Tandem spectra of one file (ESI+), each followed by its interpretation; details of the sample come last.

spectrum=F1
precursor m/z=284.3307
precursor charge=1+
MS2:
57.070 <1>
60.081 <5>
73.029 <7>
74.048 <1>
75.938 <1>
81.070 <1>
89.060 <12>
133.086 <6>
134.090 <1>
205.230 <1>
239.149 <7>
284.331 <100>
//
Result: Best ion formula, uncertain: C19H42N+. The call may need more than this one scan. Eluted at 189 s.

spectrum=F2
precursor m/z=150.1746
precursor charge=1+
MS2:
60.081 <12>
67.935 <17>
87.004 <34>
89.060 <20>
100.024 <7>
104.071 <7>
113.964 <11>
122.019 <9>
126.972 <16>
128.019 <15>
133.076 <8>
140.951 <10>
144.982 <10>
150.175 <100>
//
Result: Unassigned. Eluted at 208 s.

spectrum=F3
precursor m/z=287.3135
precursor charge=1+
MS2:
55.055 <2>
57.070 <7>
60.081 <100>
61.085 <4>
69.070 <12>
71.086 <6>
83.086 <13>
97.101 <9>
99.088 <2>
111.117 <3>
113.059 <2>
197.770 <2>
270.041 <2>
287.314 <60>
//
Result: Fragments with one fitting formula: 83.086 C6H11+, 71.086 C5H11+, 69.070 C5H9+, 60.081 C3H10N+, 57.070 C4H9+. Eluted at 239 s.

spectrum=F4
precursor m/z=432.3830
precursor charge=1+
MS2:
58.066 <39> C3H8N+
80.948 <6>
82.945 <2>
89.060 <8>
90.977 <1>
133.086 <4>
135.044 <9> C8H7O2+
161.151 <1>
163.075 <59> C10H11O2+
164.078 <4>
165.973 <1>
268.299 <32> C18H38N+
269.303 <2>
432.383 <100> precursor
//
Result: Best ion formula, uncertain: C28H50NO2+. Estimated probability 0.62. Eluted at 325 s.
Ranked candidates for C28H50NO2 [M]+: CCCCCCCCCCCCCCCC[N+](C)(C)Cc1ccc(C(=O)OCC)cc1 (in silico), p=10% | other, p=90%

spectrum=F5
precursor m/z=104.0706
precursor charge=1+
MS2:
56.050 <16> C3H6N+
58.066 <28> C3H8N+
58.961 <2>
59.061 <7>
60.045 <100> C2H6NO+
60.958 <20>
61.040 <47>
62.929 <5>
74.060 <1>
81.014 <8>
90.020 <5>
95.049 <1>
104.070 <11> precursor
//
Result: C4H10NO2+; most likely C4H9NO2 as [M+H]+. No structure assigned. Estimated probability 0.75. Eluted at 240 s.

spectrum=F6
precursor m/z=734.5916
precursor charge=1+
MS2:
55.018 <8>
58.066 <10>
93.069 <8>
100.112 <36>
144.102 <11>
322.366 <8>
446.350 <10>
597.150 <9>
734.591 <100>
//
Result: Formula candidates: C44H80NO7+ (score 0.65, explains 79%). Top candidate: [M+H]+ of C44H79NO7. Assuming C44H80NO7+: main product ions: 446.350 C24H48NO6+, 144.102 C7H14NO2+, 100.112 C6H14N+, 93.069 C7H9+, 58.066 C3H8N+, 55.018 C3H3O+. Eluted at 326 s.

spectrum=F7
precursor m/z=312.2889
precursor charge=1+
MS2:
57.070 <7> C4H9+
71.050 <8> C4H7O+
73.029 <10> C3H5O2+
80.948 <35>
82.945 <6>
89.060 <10>
95.085 <5> C7H11+
105.059 <4>
237.112 <9>
245.990 <5>
253.216 <80> C16H29O2+
254.217 <7>
266.910 <7>
312.289 <100> precursor
//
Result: C19H38NO2+; most likely C19H38NO2 as [M]+. No structure assigned. Estimated probability 0.71. Eluted at 217 s.

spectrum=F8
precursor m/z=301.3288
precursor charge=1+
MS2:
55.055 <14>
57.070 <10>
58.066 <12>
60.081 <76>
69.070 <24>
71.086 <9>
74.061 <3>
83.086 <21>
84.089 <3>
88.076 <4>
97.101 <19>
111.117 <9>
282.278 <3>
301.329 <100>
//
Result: Fragments with one fitting formula: 97.101 C7H13+, 88.076 C4H10NO+, 83.086 C6H11+, 71.086 C5H11+, 69.070 C5H9+, 60.081 C3H10N+, 58.066 C3H8N+, 57.070 C4H9+, 55.055 C4H7+. Eluted at 242 s.

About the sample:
Source given for the study: environmental samples
Mass spectrometer: Q Exactive
Preparation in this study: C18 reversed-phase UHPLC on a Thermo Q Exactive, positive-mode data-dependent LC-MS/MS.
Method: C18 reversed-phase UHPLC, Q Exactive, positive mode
Project: EMP 500 Metabolomics
